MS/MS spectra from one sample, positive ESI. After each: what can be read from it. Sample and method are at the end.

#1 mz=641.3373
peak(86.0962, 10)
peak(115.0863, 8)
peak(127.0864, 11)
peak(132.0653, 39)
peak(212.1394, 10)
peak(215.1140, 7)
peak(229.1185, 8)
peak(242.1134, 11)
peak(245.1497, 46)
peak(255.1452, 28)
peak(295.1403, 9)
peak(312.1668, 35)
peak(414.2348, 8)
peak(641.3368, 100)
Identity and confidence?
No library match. Formula: undetermined. Small ions: 132.0653 C5H10NO3+, 127.0864 C6H11N2O+, 115.0863 C5H11N2O+, 86.0962 C5H12N+. Possible markers: 86.0962 (leucine or isoleucine immonium). tR 1.5 min.

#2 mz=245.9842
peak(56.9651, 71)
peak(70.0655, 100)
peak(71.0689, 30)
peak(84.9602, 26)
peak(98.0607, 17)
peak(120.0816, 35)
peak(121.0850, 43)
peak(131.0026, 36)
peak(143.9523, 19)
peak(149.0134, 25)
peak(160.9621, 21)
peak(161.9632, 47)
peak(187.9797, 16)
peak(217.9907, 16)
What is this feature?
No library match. Formula: undetermined. tR 0.7 min.

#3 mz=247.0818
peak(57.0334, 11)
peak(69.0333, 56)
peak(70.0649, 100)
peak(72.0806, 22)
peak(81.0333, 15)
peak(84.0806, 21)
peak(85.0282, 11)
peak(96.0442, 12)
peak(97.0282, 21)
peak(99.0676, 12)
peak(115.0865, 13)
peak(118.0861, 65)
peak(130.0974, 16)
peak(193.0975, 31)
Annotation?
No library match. Formula: undetermined. Precursor loses C6H10O5 to 85.0282. Small ions: 115.0865 C5H11N2O+, 97.0282 C5H5O2+, 96.0442 C5H6NO+, 85.0282 C4H5O2+, 84.0806 C5H10N+, 81.0333 C5H5O+, 72.0806 C4H10N+, 70.0649 C4H8N+, 69.0333 C4H5O+, 57.0334 C3H5O+. Possible markers: 84.0806 (lysine or pipecolate immonium), 70.0649 (proline immonium). tR 0.8 min.

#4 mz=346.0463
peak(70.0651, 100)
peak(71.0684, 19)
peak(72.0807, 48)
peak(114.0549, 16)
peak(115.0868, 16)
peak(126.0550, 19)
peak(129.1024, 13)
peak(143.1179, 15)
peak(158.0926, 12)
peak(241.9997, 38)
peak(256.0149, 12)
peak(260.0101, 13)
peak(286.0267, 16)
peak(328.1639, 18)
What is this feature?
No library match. Formula: undetermined. Small ions: 143.1179 C7H15N2O+, 129.1024 C6H13N2O+, 126.0550 C6H8NO2+, 115.0868 C5H11N2O+, 114.0549 C5H8NO2+, 72.0807 C4H10N+, 70.0651 C4H8N+. Possible markers: 70.0651 (proline immonium). tR 1.1 min.

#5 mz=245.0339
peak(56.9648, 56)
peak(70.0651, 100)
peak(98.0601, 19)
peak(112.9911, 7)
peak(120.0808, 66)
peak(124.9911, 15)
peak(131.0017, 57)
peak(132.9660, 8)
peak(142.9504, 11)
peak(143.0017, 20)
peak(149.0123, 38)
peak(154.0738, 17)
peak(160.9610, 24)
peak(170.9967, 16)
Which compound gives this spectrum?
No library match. Formula: undetermined. Small ions: 98.0601 C5H8NO+, 70.0651 C4H8N+. Possible markers: 70.0651 (proline immonium). tR 0.7 min.

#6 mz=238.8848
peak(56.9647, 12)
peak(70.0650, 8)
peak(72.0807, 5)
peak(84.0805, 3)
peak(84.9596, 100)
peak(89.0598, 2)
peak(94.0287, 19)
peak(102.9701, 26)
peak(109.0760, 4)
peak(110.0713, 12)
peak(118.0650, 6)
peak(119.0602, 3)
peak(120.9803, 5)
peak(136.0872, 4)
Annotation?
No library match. Formula: undetermined. tR 0.7 min.

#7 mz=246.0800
peak(56.0498, 26) C3H6N+
peak(61.0110, 100) C2H5S+
peak(69.0339, 8) C4H5O+
peak(75.0267, 75) C3H7S+
peak(80.0499, 21) C5H6N+
peak(81.0340, 55) C5H5O+
peak(87.0269, 31) C4H7S+
peak(104.0536, 7) C4H10NS+
peak(108.0452, 26) C6H6NO+
peak(126.0559, 8) C6H8NO2+
peak(133.0329, 58)
peak(134.0611, 39)
peak(182.0652, 14)
peak(200.0761, 18)
What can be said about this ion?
C10H16NO4S+; most likely C10H15NO4S as [M+H]+. No structure assigned. Likely class: Carboxylic acids and derivatives. tR 1.1 min.

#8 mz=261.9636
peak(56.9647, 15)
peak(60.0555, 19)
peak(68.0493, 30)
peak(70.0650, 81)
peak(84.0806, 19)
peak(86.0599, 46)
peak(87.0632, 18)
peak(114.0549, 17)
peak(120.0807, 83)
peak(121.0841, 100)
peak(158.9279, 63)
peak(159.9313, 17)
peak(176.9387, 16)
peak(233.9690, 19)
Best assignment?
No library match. Formula: undetermined. Precursor loses CO to 233.9690. tR 0.7 min.

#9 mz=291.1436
peak(70.0648, 10) C4H8N+
peak(72.0804, 10) C4H10N+
peak(84.0804, 10) C5H10N+
peak(86.0960, 9) C5H12N+
peak(130.0648, 10) C9H8N+
peak(142.0646, 5) C10H8N+
peak(147.0525, 4) C6H8N2NaO+
peak(157.0759, 7) C10H9N2+
peak(158.0833, 6) C10H10N2+•
peak(174.0390, 4)
peak(175.0226, 18) C5H4N4NaO2+
peak(175.0415, 4)
peak(273.1291, 4)
peak(291.1433, 100) C12H20N4NaO3+ precursor
What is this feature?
Ion formula probably C12H20N4NaO3+. tR 1.2 min.

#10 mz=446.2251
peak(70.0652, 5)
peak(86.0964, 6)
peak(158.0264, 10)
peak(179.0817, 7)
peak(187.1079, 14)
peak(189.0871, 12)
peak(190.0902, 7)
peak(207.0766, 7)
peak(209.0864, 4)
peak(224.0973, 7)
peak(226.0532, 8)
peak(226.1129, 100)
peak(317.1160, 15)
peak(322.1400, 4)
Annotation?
Composition C18H32N5O8+; not identified further. This scan alone may not settle the call. tR 1.2 min.

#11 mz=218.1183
peak(53.0389, 15) C4H5+
peak(55.9346, 10)
peak(69.0340, 12) C4H5O+
peak(81.0340, 45) C5H5O+
peak(91.0548, 37) C7H7+
peak(98.0606, 12) C5H8NO+
peak(98.0973, 13) C6H12N+
peak(105.0706, 100) C8H9+
peak(120.0817, 12) C8H10N+ (loss of C5H6O2)
peak(121.0655, 13) C8H9O+ (loss of C5H7NO)
peak(132.0818, 19) C9H10N+ (loss of C4H6O2)
peak(144.9595, 24)
peak(156.0824, 19)
peak(218.1197, 22) C13H16NO2+ precursor
Identity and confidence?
Ion formula probably C13H16NO2+. tR 0.6 min.
Chance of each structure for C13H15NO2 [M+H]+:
Fenimide, CCC1C(=O)NC(=O)C1(C)c1ccccc1, p=0.10
other, p=0.90

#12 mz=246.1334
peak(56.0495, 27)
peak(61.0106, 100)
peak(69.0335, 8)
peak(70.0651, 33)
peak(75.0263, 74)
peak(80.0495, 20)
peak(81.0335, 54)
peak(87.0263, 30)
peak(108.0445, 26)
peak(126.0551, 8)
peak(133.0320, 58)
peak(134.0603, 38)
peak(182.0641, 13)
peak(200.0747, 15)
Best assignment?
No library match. Formula: undetermined. Small ions: 126.0551 C6H8NO2+, 81.0335 C5H5O+, 80.0495 C5H6N+, 70.0651 C4H8N+, 69.0335 C4H5O+, 56.0495 C3H6N+. Possible markers: 70.0651 (proline immonium). tR 1.0 min.

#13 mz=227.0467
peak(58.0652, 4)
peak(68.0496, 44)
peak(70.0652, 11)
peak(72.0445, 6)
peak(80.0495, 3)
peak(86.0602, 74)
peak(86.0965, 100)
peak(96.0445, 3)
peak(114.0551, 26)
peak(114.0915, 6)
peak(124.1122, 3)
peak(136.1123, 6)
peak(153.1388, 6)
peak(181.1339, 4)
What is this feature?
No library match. Formula: undetermined. Small ions: 114.0551 C5H8NO2+, 86.0602 C4H8NO+, 72.0445 C3H6NO+, 70.0652 C4H8N+, 68.0496 C4H6N+. tR 1.0 min.

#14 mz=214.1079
peak(55.0542, 12) C4H7+
peak(69.0334, 8) C4H5O+
peak(70.0650, 100) C4H8N+
peak(71.0684, 50)
peak(72.0807, 20) C4H10N+
peak(82.0650, 5) C5H8N+
peak(84.0807, 8) C5H10N+
peak(85.0396, 10)
peak(98.0600, 6) C5H8NO+
peak(99.0678, 6)
peak(116.0707, 6) C5H10NO2+ (loss of C5H6O2)
peak(127.0867, 5)
peak(155.0817, 8)
peak(168.1022, 17) C9H14NO2+ (loss of CH2O2)
What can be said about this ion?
C10H16NO4+; most likely C10H15NO4 as [M+H]+. No structure assigned. tR 1.1 min.

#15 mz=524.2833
peak(70.0650, 36) C4H8N+
peak(110.0711, 15) C5H8N3+
peak(127.0864, 37) C6H11N2O+
peak(145.0970, 35) C6H13N2O2+
peak(155.0813, 20) C7H11N2O2+
peak(208.1081, 7) C10H14N3O2+
peak(226.1189, 5) C10H16N3O3+
peak(242.1500, 100) C11H20N3O3+
peak(283.1406, 7) C12H19N4O4+
peak(299.1719, 38) C13H23N4O4+
peak(334.1509, 6) C15H20N5O4+
peak(335.1542, 7)
peak(380.1935, 6) C17H26N5O5+
peak(524.2811, 21) C23H38N7O7+ precursor
Which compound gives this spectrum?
C23H38N7O7+; most likely C23H37N7O7 as [M+H]+. No structure assigned. tR 1.6 min.

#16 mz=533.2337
peak(195.0736, 3) C7H12N2NaO3+
peak(220.1054, 4) C9H15N3NaO2+
peak(251.1000, 3) C10H16N2NaO4+
peak(266.1112, 3) C10H17N3NaO4+
peak(277.1274, 19)
peak(305.1226, 10)
peak(308.1219, 6) C12H19N3NaO5+
peak(323.1331, 20) C12H20N4NaO5+
peak(402.1768, 3) C19H24N5O5+
peak(404.1921, 3)
peak(420.1870, 43)
peak(462.1976, 8)
peak(489.2449, 3) C21H34N6NaO6+ (loss of CO2)
peak(533.2339, 100) C22H34N6NaO8+ precursor
What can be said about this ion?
C22H34N6NaO8+; most likely C22H34N6O8 as [M+Na]+. No structure assigned. This scan alone may not settle the call. tR 1.5 min.

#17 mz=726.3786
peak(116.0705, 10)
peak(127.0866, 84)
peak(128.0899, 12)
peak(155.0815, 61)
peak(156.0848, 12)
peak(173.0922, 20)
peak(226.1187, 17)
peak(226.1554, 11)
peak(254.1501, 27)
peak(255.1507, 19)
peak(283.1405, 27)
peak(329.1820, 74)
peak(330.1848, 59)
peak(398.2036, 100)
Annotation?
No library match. Formula: undetermined. Small ions: 173.0922 C7H13N2O3+, 155.0815 C7H11N2O2+, 127.0866 C6H11N2O+, 116.0705 C5H10NO2+. tR 1.7 min.

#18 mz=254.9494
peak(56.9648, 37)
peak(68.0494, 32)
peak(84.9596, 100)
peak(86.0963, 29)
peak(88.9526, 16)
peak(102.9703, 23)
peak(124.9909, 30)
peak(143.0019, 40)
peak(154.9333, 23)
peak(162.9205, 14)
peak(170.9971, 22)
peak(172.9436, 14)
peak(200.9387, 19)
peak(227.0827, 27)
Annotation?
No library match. Formula: undetermined. tR 0.7 min.

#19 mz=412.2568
peak(70.0649, 85) C4H8N+
peak(84.0806, 32) C5H10N+
peak(127.0865, 14) C6H11N2O+
peak(129.1021, 16) C6H13N2O+
peak(141.1022, 100) C7H13N2O+
peak(147.0762, 10) C5H11N2O3+
peak(147.1129, 10) C6H15N2O2+
peak(167.1180, 17) C9H15N2O+
peak(169.0974, 59) C8H13N2O2+
peak(226.1555, 13) C11H20N3O2+
peak(244.1299, 31) C10H18N3O4+
peak(244.1662, 38) C11H22N3O3+
peak(341.2197, 9)
peak(412.2557, 21) C19H34N5O5+ precursor
Which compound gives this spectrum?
C19H34N5O5+; most likely C19H33N5O5 as [M+H]+. No structure assigned. tR 1.1 min.
Chance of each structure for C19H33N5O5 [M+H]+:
CC(NC(=O)C1CCCN1)C(=O)N1CCCC1C(=O)NC(CCCCN)C(=O)O (in silico), p=0.05
CC(N)C(=O)N1CCCC1C(=O)NC(CCCCN)C(=O)N1CCCC1C(=O)O (in silico), p=0.03
CC(N)C(=O)N1CCCC1C(=O)N1CCCC1C(=O)NC(CCCCN)C(=O)O (in silico), p=0.03
other, p=0.89

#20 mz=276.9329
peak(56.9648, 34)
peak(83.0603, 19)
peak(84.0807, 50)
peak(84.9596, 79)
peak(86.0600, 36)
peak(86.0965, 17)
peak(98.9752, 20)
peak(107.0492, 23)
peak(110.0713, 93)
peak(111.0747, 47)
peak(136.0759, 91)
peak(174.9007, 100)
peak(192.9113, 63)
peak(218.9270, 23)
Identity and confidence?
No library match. Formula: undetermined. tR 0.7 min.

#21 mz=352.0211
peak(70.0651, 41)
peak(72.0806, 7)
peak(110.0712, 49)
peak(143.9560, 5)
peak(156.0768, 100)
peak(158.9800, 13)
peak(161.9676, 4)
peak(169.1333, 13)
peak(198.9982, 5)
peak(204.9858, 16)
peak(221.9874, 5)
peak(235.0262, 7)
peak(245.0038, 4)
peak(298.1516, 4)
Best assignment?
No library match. Formula: undetermined. Small ions: 110.0712 C5H8N3+, 72.0806 C4H10N+, 70.0651 C4H8N+. Possible markers: 110.0712 (histidine immonium), 70.0651 (proline immonium). tR 1.0 min.

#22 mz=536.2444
peak(115.0866, 11) C5H11N2O+
peak(127.0866, 43) C6H11N2O+
peak(155.0817, 15) C7H11N2O2+
peak(171.0767, 7) C7H11N2O3+
peak(212.1400, 66) C10H18N3O2+
peak(268.1305, 8)
peak(325.1522, 9)
peak(348.1661, 9)
peak(382.2102, 8)
peak(394.1718, 51) C17H24N5O6+
peak(419.2035, 17) C19H27N6O5+
peak(422.2064, 9)
peak(465.2089, 73)
peak(536.2469, 100) C21H35N7NaO8+ precursor
What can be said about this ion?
C21H35N7NaO8+; most likely C21H35N7O8 as [M+Na]+. No structure assigned. This ion alone may not settle the call. tR 1.6 min.

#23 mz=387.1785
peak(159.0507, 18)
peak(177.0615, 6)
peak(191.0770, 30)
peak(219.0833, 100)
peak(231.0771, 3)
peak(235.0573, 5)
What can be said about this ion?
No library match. Formula: undetermined. tR 0.7 min.

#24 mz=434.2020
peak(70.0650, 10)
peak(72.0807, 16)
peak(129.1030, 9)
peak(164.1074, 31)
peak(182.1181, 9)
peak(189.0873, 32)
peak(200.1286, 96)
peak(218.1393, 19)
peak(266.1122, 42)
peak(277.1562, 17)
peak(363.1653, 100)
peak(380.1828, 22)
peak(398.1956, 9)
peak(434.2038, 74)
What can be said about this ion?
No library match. Formula: undetermined. Small ions: 164.1074 C10H14NO+, 129.1030 C6H13N2O+, 72.0807 C4H10N+, 70.0650 C4H8N+. tR 1.4 min.

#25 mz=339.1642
peak(70.0651, 100) C4H8N+
peak(116.0707, 44) C5H10NO2+
peak(127.0867, 3)
peak(141.1023, 39) C7H13N2O+
peak(169.0975, 16) C8H13N2O2+
peak(173.0924, 39) C7H13N2O3+
peak(226.1192, 8) C10H16N3O3+
peak(244.1297, 3)
peak(254.1140, 3)
Annotation?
C13H24N4NaO5+; most likely C13H24N4O5 as [M+Na]+. No structure assigned. This ion alone may not settle the call. tR 1.3 min.

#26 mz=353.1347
peak(72.0808, 16) C4H10N+
peak(130.0652, 39) C9H8N+
peak(136.0758, 11) C8H10NO+
peak(143.9565, 37)
peak(157.0761, 20) C10H9N2+
peak(158.0602, 40) C10H8NO+
peak(159.0919, 14) C10H11N2+
peak(161.9671, 38) C3NO7+
peak(175.0868, 100) C10H11N2O+
peak(185.0711, 15) C11H9N2O+
peak(203.0816, 34) C11H11N2O2+
peak(208.0063, 11)
peak(221.0925, 32) C11H13N2O3+
peak(231.0769, 11) C12H11N2O3+
Best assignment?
Ion formula probably C16H21N2O7+. tR 1.0 min.

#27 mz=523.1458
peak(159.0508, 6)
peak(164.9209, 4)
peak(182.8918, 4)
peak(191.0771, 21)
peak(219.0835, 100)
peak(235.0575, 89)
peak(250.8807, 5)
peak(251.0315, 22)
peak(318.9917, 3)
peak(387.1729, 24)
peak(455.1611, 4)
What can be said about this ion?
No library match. Formula: undetermined. tR 0.8 min.

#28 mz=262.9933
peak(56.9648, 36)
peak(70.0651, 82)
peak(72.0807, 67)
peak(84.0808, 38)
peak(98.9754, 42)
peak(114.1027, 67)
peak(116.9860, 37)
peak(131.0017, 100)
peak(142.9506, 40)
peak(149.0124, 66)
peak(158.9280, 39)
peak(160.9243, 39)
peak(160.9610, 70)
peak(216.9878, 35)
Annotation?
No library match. Formula: undetermined. Precursor loses CH2O2 to 216.9878. tR 0.7 min.

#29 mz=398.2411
peak(70.0651, 100) C4H8N+
peak(72.0807, 12) C4H10N+
peak(84.0807, 20) C5H10N+
peak(110.0965, 12) C7H12N+
peak(127.0866, 27) C6H11N2O+
peak(129.1022, 15) C6H13N2O+
peak(147.1128, 11) C6H15N2O2+
peak(155.0816, 17) C7H11N2O2+
peak(173.1289, 12) C8H17N2O2+
peak(226.1562, 12)
peak(244.1664, 33) C11H22N3O3+
peak(270.1828, 20)
peak(327.2041, 12)
peak(398.2421, 30) C18H32N5O5+ precursor
Best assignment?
C18H32N5O5+; most likely C18H31N5O5 as [M+H]+. No structure assigned. tR 1.0 min.
Chance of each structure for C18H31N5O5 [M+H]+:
NCCCCC(NC(=O)C1CCCN1C(=O)C1CCCN1C(=O)CN)C(=O)O (in silico), p=0.13
NCCCCC(NC(=O)C1CCCN1C(=O)CNC(=O)C1CCCN1)C(=O)O (in silico), p=0.04
other, p=0.83

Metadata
Source: Burkholderia
Acquired on: Orbitrap ID-X
Method: Orbitrap ID-X LC-MS/MS
Extract: butanol
Medium: 2S4G
Project: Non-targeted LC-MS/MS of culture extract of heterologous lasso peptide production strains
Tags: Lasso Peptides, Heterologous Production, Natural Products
